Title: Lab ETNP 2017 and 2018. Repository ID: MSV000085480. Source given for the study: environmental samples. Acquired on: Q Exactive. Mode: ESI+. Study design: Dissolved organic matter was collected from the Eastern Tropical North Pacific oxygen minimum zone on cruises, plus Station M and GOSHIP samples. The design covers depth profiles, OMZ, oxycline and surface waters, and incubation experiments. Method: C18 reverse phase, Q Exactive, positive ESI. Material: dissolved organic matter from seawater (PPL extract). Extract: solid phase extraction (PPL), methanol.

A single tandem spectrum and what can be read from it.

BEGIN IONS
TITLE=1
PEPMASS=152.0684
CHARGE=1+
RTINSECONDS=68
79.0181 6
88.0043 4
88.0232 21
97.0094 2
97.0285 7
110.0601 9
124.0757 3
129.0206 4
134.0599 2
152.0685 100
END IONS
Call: Ion formula C6H11NNaO2+; adduct and structure open. Another ion of the same compound would help confirm this.
